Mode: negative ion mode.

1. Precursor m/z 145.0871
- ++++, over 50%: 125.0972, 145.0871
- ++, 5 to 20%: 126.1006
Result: Ion formula probably C7H13O3-.

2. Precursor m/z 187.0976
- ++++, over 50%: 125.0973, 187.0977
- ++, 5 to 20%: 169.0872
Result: Likely Azelaic acid, O=C(O)CCCCCCCC(=O)O (C9H16O4, [M-H]-). Class: Fatty Acyls.
Peaks:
187.0977 = precursor
169.0872 = C9H13O3-
125.0973 = C8H13O-
Chance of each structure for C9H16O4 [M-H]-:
Azelaic acid, O=C(O)CCCCCCCC(=O)O: 0.90
other: 0.10

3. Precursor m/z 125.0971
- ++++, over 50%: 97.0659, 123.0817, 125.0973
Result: The ion is C8H13O-. Possibly formed in the source.
Peaks:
125.0973 = precursor
97.0659 = C6H9O-

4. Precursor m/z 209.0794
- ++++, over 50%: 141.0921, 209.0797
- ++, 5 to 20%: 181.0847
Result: Likely Azelaic acid, O=C(O)CCCCCCCC(=O)O (C9H16O4, [M+Na-2H]-). Class: Fatty Acyls. Another ion of the same compound would help confirm this.
Peaks:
209.0797 = precursor
181.0847 = C8H14NaO3-
141.0921 = C8H13O2- from *CCCCCCCC(=O)O

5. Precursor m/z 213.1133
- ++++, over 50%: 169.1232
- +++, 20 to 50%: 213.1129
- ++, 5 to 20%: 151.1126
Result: C11H17O4-; most likely C11H18O4 as [M-H]-. No structure assigned.
Peaks:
213.1129 = precursor
169.1232 = C10H17O2-
151.1126 = C10H15O-

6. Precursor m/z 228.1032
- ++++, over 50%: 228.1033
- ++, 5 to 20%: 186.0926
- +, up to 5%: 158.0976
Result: C14H14NO2-; most likely C14H15NO2 as [M-H]-. No structure assigned.
Peaks:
228.1033 = precursor
186.0926 = C12H12NO-
158.0976 = C11H12N-

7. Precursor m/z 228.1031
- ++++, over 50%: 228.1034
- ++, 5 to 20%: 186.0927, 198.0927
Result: C14H14NO2-; most likely C14H15NO2 as [M-H]-. No structure assigned.
Peaks:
228.1034 = precursor
198.0927 = C13H12NO-
186.0927 = C12H12NO-

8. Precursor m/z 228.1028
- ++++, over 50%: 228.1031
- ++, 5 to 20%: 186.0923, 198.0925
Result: C14H14NO2-; most likely C14H15NO2 as [M-H]-. No structure assigned.
Peaks:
228.1031 = precursor
198.0925 = C13H12NO-
186.0923 = C12H12NO-

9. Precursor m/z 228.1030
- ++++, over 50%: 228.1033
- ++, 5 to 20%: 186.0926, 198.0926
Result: C14H14NO2-; most likely C14H15NO2 as [M-H]-. No structure assigned.
Peaks:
228.1033 = precursor
198.0926 = C13H12NO-
186.0926 = C12H12NO-

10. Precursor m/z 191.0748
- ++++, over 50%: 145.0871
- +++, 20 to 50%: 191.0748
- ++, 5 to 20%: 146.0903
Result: C8H15O3S-; most likely C8H16O3S as [M-H]-. No structure assigned. This scan alone may not settle the call.
Peaks:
191.0748 = precursor
145.0871 = C7H13O3-
Chance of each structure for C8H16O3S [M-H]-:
oct-2-ene-1-sulfonic acid, CCCCCC=CCS(=O)(=O)O: 0.13
other: 0.87

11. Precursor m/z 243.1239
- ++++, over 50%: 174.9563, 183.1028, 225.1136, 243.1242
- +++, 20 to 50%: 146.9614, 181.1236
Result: The ion is C12H19O5-.
Peaks:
243.1242 = precursor
225.1136 = C12H17O4-
183.1028 = C10H15O3-
181.1236 = C11H17O2-

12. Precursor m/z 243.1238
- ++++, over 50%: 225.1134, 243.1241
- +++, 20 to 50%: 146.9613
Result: Tentatively the lipid FA 12:2;O3 (C12H20O5, [M-H]-). This scan alone may not settle the call.
Peaks:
243.1241 = precursor
225.1134 = C12H17O4-

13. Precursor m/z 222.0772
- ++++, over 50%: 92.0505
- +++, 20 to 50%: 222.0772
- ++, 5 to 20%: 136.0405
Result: C11H12NO4-; most likely C11H13NO4 as [M-H]-. No structure assigned.
Peaks:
222.0772 = precursor
136.0405 = C7H6NO2-
92.0505 = C6H6N-

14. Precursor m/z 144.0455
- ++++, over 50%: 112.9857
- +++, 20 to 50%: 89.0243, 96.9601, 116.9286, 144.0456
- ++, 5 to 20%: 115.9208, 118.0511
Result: No confident formula. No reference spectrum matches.

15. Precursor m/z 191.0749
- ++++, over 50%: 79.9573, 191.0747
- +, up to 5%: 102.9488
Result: C8H15O3S-; most likely C8H16O3S as [M-H]-. No structure assigned. Class: Organic sulfonic acids and derivatives.
Chance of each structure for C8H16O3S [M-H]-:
oct-2-ene-1-sulfonic acid, CCCCCC=CCS(=O)(=O)O: 0.16
2-cyclohexylethanesulfonic acid, O=S(=O)(O)CCC1CCCCC1: 0.03
other: 0.81

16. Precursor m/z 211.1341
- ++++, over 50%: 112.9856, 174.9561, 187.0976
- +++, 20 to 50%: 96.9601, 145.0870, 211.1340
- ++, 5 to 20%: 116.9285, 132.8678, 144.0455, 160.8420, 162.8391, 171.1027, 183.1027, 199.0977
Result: Ion formula probably C12H19O3-. Possibly formed in the source. Some main peaks are unassigned, so the spectrum may be mixed.

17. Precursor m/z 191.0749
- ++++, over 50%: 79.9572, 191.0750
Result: C8H15O3S-; most likely C8H16O3S as [M-H]-. No structure assigned. Class: Organic sulfonic acids and derivatives.
Chance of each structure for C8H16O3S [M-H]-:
oct-2-ene-1-sulfonic acid, CCCCCC=CCS(=O)(=O)O: 0.16
2-cyclohexylethanesulfonic acid, O=S(=O)(O)CCC1CCCCC1: 0.03
other: 0.81

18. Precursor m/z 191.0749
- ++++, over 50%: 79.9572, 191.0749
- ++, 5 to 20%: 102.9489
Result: C8H15O3S-; most likely C8H16O3S as [M-H]-. No structure assigned. Class: Organic sulfonic acids and derivatives.
Chance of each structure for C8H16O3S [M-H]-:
oct-2-ene-1-sulfonic acid, CCCCCC=CCS(=O)(=O)O: 0.16
2-cyclohexylethanesulfonic acid, O=S(=O)(O)CCC1CCCCC1: 0.03
other: 0.81

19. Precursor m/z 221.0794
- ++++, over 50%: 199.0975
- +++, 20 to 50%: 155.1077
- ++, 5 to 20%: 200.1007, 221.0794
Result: The ion is C10H14NaO4-. Another ion of the same compound would help confirm this. Some main peaks are unassigned, so the spectrum may be mixed.
